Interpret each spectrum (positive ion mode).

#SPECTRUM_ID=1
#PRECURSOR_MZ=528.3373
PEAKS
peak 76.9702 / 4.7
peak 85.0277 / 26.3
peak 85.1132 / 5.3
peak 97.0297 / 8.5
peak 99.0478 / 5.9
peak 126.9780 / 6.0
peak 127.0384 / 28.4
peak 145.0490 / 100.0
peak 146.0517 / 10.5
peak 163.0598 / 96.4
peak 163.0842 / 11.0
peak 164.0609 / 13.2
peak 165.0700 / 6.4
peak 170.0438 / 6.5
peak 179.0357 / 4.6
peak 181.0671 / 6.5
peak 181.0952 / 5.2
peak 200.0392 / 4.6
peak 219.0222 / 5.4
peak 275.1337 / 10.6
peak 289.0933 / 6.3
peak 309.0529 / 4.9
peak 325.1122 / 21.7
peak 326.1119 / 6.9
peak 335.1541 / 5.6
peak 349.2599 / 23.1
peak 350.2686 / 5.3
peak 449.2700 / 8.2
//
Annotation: [M+NH4]+ of C24H46O11; a weak lead is CCCCCCCCCCCCOC1OC(CO)C(OC2OC(CO)C(O)C(O)C2O)C(O)C1O or something close to it. (p = 0.54). RT = 4.9 min.
Peaks:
- 85.0277: C4H5O2+
- 97.0297: C5H5O2+
- 127.0384: C6H7O3+
- 145.0490: C6H9O4+
- 163.0598: C6H11O5+
- 165.0700: C13H9+
- 170.0438: C7H8NO4+
- 200.0392: C4H10NO8+
- 289.0933: C12H17O8+
- 349.2599: C18H37O6+
- 350.2686: C21H36NO3+
Ranked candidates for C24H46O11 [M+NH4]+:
- CCCCCCCCCCCCOC1OC(COC2OC(CO)C(O)C(O)C2O)C(O)C(O)C1O (0.07)
- CCCCCCCCCCCCOC1OC(CO)C(OC2OC(CO)C(O)C(O)C2O)C(O)C1O (0.06)
- none of these (0.87)

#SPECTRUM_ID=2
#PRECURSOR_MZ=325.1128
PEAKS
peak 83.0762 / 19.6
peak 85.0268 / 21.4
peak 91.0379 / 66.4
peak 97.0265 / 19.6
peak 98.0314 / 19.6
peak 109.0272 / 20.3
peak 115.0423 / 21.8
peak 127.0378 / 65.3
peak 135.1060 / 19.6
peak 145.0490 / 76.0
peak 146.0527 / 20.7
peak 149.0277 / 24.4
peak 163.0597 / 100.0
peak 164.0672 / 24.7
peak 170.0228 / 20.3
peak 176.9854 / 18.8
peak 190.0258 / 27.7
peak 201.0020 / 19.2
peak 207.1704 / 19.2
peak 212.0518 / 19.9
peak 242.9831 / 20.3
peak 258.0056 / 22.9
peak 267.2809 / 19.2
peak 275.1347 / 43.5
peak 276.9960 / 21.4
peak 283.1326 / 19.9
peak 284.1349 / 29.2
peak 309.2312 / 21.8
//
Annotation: Composition C12H21O10+; not identified further. May be an in-source fragment. Some main peaks are unassigned, so the spectrum may be mixed. RT = 4.9 min

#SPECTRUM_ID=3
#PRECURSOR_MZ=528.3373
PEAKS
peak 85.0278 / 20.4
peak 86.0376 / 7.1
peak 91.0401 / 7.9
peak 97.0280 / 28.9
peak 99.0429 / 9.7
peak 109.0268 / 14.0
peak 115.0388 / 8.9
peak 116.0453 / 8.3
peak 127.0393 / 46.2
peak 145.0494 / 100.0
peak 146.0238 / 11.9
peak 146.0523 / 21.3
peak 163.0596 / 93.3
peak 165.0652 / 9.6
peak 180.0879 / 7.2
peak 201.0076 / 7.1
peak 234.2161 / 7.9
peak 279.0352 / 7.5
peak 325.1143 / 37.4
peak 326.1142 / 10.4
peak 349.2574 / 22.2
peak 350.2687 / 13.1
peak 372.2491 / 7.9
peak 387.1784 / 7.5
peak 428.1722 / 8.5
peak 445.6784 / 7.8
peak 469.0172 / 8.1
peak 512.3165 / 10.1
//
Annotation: [M+NH4]+ of C24H46O11; probably CCCCCCCCCCCCOC1OC(CO)C(OC2OC(CO)C(O)C(O)C2O)C(O)C1O or a near isomer. (p = 0.80). RT = 4.9 min.
Peaks:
- 85.0278: C4H5O2+
- 91.0401: C3H7O3+
- 97.0280: C5H5O2+
- 99.0429: C5H7O2+
- 115.0388: C5H7O3+
- 127.0393: C6H7O3+
- 145.0494: C6H9O4+
- 163.0596: C6H11O5+
- 180.0879: C6H14NO5+
- 349.2574: C18H37O6+
- 350.2687: C21H36NO3+
Ranked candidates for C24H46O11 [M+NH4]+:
- CCCCCCCCCCCCOC1OC(CO)C(OC2OC(CO)C(O)C(O)C2O)C(O)C1O (0.27)
- CCCCCCCCCCCCOC1OC(CO)C(O)C(O)C1OC1OC(CO)C(O)C(O)C1O (0.04)
- CCCCCCCCC(CCC)OC1OC(CO)C(OC2OC(CO)C(O)C(O)C2O)C(O)C1O (0.03)
- CCCCCCCCCCCCOC1OC(COC2OC(CO)C(O)C(O)C2O)C(O)C(O)C1O (0.03)
- none of these (0.63)

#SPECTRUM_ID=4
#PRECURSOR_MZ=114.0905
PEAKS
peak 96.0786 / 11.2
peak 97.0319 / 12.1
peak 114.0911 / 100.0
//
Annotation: Composition C6H12NO+; not identified further. This scan alone may not settle the call. RT = 5.0 min

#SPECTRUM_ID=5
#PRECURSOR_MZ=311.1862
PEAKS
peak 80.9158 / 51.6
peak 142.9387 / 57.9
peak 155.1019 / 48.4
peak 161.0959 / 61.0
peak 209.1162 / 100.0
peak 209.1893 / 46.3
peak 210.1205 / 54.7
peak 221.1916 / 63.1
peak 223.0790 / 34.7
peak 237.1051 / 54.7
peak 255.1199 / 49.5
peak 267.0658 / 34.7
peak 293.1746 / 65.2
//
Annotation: Tentative composition C17H27O5+. This spectrum alone may not be enough to confirm it. RT = 5.1 min

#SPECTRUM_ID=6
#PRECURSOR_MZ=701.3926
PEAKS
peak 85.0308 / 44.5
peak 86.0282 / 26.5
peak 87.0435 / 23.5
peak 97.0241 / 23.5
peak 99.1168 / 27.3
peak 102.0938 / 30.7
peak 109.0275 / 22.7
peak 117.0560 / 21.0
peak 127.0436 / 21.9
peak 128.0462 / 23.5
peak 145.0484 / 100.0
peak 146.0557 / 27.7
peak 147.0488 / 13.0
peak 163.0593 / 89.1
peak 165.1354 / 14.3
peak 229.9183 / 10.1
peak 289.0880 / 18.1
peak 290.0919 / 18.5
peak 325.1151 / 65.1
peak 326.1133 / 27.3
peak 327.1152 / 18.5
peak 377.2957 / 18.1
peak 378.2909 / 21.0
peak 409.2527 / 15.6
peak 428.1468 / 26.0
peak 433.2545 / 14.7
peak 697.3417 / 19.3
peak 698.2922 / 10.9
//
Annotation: Fragments with one fitting formula: 99.1168 C7H15+, 87.0435 C4H7O2+. Candidate ion formulas, none certain: C41H54FN4O3S+ 0.23. RT = 5.1 min

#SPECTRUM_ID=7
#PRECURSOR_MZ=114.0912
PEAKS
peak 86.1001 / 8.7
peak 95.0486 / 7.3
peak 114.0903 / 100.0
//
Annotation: Composition C6H12NO+; not identified further. This scan alone may not settle the call. RT = 5.1 min

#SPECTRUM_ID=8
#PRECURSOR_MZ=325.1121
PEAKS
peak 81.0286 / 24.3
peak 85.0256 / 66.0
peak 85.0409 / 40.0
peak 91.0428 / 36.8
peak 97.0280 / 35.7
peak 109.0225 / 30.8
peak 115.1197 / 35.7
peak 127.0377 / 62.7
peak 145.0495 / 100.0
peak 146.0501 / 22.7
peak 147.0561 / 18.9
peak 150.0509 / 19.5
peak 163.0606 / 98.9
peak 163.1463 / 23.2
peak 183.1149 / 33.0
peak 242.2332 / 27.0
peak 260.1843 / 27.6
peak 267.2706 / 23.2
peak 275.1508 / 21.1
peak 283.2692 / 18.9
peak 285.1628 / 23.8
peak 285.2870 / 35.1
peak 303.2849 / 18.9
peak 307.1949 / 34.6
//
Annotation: Composition C12H21O10+; not identified further. Some main peaks are unassigned, so the spectrum may be mixed. RT = 5.2 min

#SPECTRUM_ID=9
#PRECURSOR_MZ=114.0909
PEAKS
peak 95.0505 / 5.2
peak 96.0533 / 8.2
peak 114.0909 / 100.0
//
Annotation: Composition C6H12NO+; not identified further. This scan alone may not settle the call. RT = 5.2 min

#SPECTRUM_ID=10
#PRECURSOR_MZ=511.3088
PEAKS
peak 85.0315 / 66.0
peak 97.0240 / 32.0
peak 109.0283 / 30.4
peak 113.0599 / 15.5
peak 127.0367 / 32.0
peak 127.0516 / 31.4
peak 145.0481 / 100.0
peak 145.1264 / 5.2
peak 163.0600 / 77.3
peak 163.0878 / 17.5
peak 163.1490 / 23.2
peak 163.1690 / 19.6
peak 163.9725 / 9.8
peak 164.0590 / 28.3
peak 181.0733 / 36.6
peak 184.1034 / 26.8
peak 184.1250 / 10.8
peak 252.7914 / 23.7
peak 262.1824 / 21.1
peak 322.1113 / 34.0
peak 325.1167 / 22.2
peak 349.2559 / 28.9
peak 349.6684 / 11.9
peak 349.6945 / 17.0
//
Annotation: Tentative composition C24H47O11+. This scan alone may not settle the call. Some main peaks are unassigned, so the spectrum may be mixed. RT = 5.2 min

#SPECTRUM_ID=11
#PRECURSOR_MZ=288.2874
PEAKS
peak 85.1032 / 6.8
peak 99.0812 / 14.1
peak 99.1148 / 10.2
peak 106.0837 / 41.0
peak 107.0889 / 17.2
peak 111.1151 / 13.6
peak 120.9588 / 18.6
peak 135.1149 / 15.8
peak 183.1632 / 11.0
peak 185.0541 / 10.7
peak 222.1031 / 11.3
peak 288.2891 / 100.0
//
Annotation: Tentative composition C17H38NO2+. This scan alone may not settle the call. Some main peaks are unassigned, so the spectrum may be mixed. RT = 5.3 min

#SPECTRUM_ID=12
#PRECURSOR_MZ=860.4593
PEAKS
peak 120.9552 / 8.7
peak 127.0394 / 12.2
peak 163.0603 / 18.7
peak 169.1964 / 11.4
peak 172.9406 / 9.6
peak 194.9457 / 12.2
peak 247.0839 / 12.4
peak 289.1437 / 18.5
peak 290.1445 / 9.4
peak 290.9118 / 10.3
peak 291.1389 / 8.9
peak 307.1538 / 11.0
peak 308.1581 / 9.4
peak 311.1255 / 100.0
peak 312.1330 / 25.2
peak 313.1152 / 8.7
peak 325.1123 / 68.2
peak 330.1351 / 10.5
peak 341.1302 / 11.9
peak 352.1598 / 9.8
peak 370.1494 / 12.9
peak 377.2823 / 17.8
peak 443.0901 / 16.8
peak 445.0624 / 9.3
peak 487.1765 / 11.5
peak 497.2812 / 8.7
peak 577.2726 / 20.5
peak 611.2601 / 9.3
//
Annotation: Tentative composition C42H70NO17+. This scan alone may not settle the call. (p = 0.67). RT = 5.3 min.
Peaks:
- 127.0394: C6H7O3+
- 163.0603: C6H11O5+
- 169.1964: C12H25+
- 289.1437: C17H21O4+
- 291.1389: C20H19O2+
- 307.1538: C17H23O5+
- 311.1255: C19H19O4+
- 325.1123: C12H21O10+
- 330.1351: C18H20NO5+
- 341.1302: C27H17+
- 352.1598: C14H26NO9+
- 370.1494: C17H24NO8+
- 377.2823: C27H37O+
- 443.0901: C29H15O5+
- 487.1765: C22H31O12+

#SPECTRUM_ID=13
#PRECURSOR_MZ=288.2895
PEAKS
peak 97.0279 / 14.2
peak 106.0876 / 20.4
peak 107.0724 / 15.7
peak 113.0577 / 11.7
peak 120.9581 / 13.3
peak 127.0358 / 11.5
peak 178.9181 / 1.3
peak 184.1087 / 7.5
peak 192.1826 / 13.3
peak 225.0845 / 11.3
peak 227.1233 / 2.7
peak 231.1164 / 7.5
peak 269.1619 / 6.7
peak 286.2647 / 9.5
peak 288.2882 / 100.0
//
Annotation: Tentative composition C17H38NO2+. This scan alone may not settle the call. RT = 5.3 min

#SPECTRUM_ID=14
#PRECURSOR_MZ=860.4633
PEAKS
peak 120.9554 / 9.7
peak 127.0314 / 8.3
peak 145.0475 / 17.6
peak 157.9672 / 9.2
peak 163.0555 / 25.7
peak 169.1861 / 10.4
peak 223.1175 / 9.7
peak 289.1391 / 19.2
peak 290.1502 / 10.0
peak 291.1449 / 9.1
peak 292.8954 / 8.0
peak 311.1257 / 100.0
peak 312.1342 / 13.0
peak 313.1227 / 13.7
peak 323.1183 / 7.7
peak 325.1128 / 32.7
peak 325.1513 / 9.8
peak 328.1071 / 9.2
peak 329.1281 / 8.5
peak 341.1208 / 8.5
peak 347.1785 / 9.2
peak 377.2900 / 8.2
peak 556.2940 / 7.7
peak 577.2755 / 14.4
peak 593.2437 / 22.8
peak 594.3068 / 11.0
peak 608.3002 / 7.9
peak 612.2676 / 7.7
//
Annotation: Tentative composition C42H70NO17+. (p = 0.71). RT = 5.3 min.
Peaks:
- 163.0555: C13H7+
- 223.1175: C9H19O6+
- 291.1449: C13H23O7+
- 311.1257: C19H19O4+
- 313.1227: C22H17O2+
- 325.1128: C12H21O10+
- 341.1208: C16H21O8+
- 347.1785: C27H23+
- 377.2900: C20H41O6+
- 556.2940: C24H46NO13+
- 593.2437: C26H41O15+
- 594.3068: C27H48NO13+
- 612.2676: C29H42NO13+

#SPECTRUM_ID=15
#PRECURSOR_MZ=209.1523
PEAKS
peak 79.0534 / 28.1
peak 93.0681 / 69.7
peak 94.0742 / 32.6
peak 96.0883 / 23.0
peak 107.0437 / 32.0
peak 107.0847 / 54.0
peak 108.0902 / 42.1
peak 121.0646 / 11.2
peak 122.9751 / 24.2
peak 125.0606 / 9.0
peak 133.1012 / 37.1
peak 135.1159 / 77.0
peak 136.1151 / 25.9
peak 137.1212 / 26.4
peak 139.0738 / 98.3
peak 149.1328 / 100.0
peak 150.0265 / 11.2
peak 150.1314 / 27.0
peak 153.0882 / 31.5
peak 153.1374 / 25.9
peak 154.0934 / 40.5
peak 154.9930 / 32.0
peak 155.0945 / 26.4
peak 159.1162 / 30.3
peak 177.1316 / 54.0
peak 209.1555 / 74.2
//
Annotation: Losses from the precursor: C4H8 to 153.0882. Fragments with one fitting formula: 149.1328 C11H17+, 133.1012 C10H13+. Candidate ion formulas, none certain: C13H21O2+ 0.12. RT = 5.3 min

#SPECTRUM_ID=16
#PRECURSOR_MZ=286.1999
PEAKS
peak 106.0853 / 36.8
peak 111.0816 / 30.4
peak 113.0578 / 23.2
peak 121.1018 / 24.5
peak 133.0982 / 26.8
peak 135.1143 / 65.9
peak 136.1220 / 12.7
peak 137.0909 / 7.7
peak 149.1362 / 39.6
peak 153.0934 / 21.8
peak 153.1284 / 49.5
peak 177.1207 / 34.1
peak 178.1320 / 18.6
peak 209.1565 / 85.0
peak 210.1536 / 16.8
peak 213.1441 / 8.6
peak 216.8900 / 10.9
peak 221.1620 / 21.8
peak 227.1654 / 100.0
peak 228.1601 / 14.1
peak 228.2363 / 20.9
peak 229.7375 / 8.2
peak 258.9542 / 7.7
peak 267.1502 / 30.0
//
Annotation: Tentative composition C15H28NO4+. This scan alone may not settle the call. Some main peaks are unassigned, so the spectrum may be mixed. RT = 5.4 min

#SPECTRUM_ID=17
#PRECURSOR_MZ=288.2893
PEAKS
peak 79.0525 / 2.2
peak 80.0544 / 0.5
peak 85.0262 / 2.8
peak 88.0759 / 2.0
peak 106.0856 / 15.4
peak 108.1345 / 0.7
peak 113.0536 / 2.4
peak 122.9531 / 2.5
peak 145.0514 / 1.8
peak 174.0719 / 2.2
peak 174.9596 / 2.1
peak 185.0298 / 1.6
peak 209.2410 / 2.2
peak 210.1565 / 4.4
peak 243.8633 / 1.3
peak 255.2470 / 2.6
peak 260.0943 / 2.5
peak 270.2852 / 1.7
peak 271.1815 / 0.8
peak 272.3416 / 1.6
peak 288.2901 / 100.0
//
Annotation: Tentative composition C17H38NO2+. RT = 5.4 min

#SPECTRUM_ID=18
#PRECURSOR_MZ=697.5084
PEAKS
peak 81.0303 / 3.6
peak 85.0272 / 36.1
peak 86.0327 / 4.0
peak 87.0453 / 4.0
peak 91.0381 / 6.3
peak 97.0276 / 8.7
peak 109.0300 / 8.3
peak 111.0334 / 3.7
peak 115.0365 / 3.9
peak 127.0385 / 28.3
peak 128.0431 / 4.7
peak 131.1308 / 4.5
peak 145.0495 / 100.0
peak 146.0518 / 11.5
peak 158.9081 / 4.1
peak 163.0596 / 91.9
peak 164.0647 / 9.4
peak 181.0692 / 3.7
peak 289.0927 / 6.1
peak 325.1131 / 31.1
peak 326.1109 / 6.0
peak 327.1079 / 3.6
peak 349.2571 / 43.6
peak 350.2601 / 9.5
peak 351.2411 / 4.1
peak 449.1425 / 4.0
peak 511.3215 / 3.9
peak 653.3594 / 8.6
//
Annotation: Tentative composition C36H73O12+. This ion alone may not settle the call. (p = 0.69). RT = 5.4 min.
Peaks:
- 85.0272: C4H5O2+
- 91.0381: C3H7O3+
- 97.0276: C5H5O2+
- 127.0385: C6H7O3+
- 145.0495: C6H9O4+
- 163.0596: C6H11O5+
- 289.0927: C12H17O8+
- 325.1131: C12H21O10+
- 349.2571: C18H37O6+

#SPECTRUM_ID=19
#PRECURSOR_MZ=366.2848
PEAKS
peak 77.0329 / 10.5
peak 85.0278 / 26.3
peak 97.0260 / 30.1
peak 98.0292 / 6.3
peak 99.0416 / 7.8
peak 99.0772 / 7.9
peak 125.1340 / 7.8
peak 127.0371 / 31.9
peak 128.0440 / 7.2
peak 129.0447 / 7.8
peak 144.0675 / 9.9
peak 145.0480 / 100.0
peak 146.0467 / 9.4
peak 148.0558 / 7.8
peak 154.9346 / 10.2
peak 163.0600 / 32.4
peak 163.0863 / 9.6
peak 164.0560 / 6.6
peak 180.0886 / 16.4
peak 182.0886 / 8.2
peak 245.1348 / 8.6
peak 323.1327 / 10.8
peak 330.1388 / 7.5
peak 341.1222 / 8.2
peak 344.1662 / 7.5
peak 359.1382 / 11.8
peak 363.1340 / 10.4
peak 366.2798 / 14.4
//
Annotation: Likely formula C18H36O6 ([M+NH4]+, ion C18H40NO6+). (p = 0.90). RT = 5.4 min.
Peaks:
- 85.0278: C4H5O2+
- 145.0480: C6H9O4+
- 163.0600: C6H11O5+
- 164.0560: C5H10NO5+
Ranked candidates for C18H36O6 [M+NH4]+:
- Lauryl glucoside, CCCCCCCCCCCCOC1OC(CO)C(O)C(O)C1O (0.49)
- 4-dodecoxy-6-(hydroxymethyl)oxane-2,3,5-triol, CCCCCCCCCCCCOC1C(O)C(O)OC(CO)C1O (0.08)
- 3-dodecoxy-6-(hydroxymethyl)oxane-2,4,5-triol, CCCCCCCCCCCCOC1C(O)OC(CO)C(O)C1O (0.05)
- none of these (0.38)

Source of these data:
Study organism: Homo sapiens
Acquired on: maXis
Preparation in this study: Products extracted in 50:50 ethanol/water, dried, resuspended with internal standards (fluconazole, amitriptyline); UPLC C18 column, maXis Q-TOF, positive ESI, data-dependent MS/MS, m/z 80-2000.
Study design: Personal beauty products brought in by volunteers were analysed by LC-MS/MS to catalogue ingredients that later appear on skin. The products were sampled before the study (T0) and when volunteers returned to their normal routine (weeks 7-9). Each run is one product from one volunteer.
Material: personal beauty product
Method: UPLC-Q-TOF maXis positive mode
Title: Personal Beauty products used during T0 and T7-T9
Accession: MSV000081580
